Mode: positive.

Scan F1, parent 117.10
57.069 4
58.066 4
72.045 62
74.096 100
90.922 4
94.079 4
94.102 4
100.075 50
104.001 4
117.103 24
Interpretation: By mass alone: 100.075 C5H10NO+. Retention 405 s.

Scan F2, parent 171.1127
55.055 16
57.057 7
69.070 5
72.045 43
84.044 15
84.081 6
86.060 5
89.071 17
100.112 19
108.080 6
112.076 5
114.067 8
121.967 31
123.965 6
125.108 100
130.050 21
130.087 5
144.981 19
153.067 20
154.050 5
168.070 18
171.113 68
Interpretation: By mass alone: 130.087 C6H12NO2+, 125.108 C7H13N2+, 112.076 C6H10NO+, 108.080 C7H10N+, 100.112 C6H14N+, 89.071 C3H9N2O+, 84.081 C5H10N+, 84.044 C4H6NO+, 72.045 C3H6NO+, 55.055 C4H7+. Retention 407 s.

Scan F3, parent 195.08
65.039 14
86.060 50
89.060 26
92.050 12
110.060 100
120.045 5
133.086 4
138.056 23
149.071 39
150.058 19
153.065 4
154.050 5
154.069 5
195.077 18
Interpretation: By mass alone: 89.060 C4H9O2+, 86.060 C4H8NO+, 65.039 C5H5+. Retention 408 s.

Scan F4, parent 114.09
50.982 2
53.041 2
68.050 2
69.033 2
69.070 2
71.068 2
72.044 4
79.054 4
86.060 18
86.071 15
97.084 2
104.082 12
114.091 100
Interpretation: By mass alone: 86.071 C3H8N3+, 86.060 C4H8NO+, 72.044 C3H6NO+, 69.070 C5H9+, 69.033 C4H5O+, 68.050 C4H6N+. Retention 408 s.

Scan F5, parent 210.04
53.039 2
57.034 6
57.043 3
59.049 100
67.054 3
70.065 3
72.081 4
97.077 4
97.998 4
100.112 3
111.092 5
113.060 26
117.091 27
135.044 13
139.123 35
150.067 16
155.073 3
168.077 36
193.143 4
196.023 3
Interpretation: By mass alone: 57.034 C3H5O+. Retention 409 s.

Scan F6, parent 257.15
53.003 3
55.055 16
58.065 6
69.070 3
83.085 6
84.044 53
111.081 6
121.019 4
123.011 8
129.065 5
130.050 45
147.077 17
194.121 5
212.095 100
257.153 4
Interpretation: By mass alone: 147.077 C5H11N2O3+, 130.050 C5H8NO3+, 129.065 C5H9N2O2+, 111.081 C7H11O+, 84.044 C4H6NO+, 83.085 C6H11+, 58.065 C3H8N+, 55.055 C4H7+. Retention 409 s.

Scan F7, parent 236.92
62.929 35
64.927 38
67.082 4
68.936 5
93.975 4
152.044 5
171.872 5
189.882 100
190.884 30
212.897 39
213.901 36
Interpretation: Likely inorganic or metal-containing ion. Estimated probability 0.80. Retention 411 s.

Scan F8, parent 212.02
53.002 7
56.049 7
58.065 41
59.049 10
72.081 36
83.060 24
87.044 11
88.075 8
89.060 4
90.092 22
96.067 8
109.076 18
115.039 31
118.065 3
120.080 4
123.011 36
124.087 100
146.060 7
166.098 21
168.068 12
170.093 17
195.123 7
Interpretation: By mass alone: 88.075 C4H10NO+, 56.049 C3H6N+. Retention 412 s.

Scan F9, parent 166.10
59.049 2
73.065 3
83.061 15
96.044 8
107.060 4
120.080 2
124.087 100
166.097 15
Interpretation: No annotation. Retention 414 s.

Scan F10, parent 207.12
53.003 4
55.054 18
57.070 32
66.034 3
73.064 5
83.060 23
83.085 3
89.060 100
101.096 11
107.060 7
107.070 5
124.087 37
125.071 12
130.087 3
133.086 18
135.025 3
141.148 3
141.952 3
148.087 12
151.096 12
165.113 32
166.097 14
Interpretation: By mass alone: 133.086 C6H13O3+, 125.071 C6H9N2O+, 124.087 C6H10N3+, 83.060 C4H7N2+, 57.070 C4H9+, 55.054 C4H7+. Retention 414 s.

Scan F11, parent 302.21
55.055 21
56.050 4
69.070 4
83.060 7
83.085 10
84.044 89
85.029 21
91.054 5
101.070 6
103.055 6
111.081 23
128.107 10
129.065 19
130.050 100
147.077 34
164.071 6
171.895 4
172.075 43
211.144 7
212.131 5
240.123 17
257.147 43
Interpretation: By mass alone: 128.107 C7H14NO+, 111.081 C7H11O+, 103.055 C8H7+, 91.054 C7H7+, 85.029 C4H5O2+, 84.044 C4H6NO+, 83.085 C6H11+, 83.060 C4H7N2+, 55.055 C4H7+. Retention 414 s.

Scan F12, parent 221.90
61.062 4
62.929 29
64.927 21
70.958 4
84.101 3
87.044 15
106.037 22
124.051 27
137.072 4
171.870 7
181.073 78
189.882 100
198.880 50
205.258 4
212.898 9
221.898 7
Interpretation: Likely inorganic or metal-containing ion. This scan alone may not settle the call. Estimated probability 0.78. Retention 414 s.

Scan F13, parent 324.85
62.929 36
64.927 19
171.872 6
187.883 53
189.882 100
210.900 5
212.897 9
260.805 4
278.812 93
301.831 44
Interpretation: Likely inorganic or metal-containing ion. Estimated probability 0.80. Retention 415 s.

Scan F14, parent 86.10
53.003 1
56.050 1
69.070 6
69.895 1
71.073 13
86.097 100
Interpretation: No annotation. Retention 415 s.

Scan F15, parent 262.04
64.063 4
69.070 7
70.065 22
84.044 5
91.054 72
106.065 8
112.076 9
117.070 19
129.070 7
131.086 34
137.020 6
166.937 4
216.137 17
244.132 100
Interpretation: By mass alone: 112.076 C6H10NO+, 70.065 C4H8N+, 69.070 C5H9+. Retention 415 s.

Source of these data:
Organism: Homo sapiens
Instrument: Q Exactive
Study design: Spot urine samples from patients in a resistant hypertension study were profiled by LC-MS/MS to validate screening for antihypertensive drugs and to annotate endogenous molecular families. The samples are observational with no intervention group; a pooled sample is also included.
Run details: method: pHILIC, Q Exactive, positive mode MS/MS; extract: chloroform/methanol/water (1:3:1); smoking: ExSmoker; clinical group: resistant hypertension patients; material: urine
Data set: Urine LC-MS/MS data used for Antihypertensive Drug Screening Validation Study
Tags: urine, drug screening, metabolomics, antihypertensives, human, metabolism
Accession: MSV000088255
